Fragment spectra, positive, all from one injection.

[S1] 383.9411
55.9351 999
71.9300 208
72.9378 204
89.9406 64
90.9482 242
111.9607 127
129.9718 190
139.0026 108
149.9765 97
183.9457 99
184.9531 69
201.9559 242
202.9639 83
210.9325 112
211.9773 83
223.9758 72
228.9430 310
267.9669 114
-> Likely inorganic or metal-containing ion. (p = 0.80). Elutes at 60 s.

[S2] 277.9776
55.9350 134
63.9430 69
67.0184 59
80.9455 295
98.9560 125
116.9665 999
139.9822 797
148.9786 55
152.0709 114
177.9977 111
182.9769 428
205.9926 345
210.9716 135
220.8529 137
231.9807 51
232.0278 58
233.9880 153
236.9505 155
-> Likely inorganic or metal-containing ion. (p = 0.80). Elutes at 60 s.

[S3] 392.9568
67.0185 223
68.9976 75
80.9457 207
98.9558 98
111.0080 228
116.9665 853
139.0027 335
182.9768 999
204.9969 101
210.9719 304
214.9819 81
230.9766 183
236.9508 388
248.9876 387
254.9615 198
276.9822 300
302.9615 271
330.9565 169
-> Likely inorganic or metal-containing ion. (p = 0.80). Elutes at 61 s.

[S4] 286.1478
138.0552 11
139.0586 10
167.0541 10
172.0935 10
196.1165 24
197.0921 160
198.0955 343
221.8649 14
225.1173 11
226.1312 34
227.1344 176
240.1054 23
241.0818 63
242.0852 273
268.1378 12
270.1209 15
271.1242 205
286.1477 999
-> Composition C13H21N2O5+; not identified further. What was isolated is the M+1 isotope of that ion. Elutes at 62 s.

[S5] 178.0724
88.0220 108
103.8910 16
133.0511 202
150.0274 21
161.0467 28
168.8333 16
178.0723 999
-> Likely formula C7H7N5O ([M+H]+, ion C7H8N5O+). (p = 0.90). Elutes at 64 s.
Chance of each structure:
  2-Amino-4-hydroxypteridine, Cc1cnc2[nH]c(=N)nc(O)c2n1 as [M+H]+ (0.07)
  2-Amino-4-hydroxy-6-(hydroxymethyl)-7,8-dihydropteridine, Nc1nc(=O)c2c([nH]1)NCC(CO)=N2 as [M+H-H2O]+ (0.06)
  none of these (0.87)
Assigned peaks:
  133.0511 = C6H5N4+ (CH3NO lost)
  161.0467 = C7H5N4O+ (NH3 lost)
  178.0723 = C7H8N5O+ precursor

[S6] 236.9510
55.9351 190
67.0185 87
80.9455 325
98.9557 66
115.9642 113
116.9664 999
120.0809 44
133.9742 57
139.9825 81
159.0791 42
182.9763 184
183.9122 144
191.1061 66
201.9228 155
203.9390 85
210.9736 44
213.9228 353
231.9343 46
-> Likely inorganic or metal-containing ion. (p = 0.80). Elutes at 65 s.

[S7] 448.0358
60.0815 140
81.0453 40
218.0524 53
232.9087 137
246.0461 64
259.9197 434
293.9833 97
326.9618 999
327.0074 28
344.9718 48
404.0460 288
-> Likely inorganic or metal-containing ion. (p = 0.80). Elutes at 65 s.

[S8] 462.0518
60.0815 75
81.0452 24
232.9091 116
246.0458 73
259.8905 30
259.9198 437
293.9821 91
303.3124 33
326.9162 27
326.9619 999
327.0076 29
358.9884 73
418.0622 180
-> Likely inorganic or metal-containing ion. (p = 0.65). Elutes at 95 s.

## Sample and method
Source given for the study: environmental samples
MS platform: Q Exactive HF
Preparation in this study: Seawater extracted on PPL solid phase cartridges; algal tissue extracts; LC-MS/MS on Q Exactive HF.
Setting: kelp forest site 1
Material: algal tissue extract
Data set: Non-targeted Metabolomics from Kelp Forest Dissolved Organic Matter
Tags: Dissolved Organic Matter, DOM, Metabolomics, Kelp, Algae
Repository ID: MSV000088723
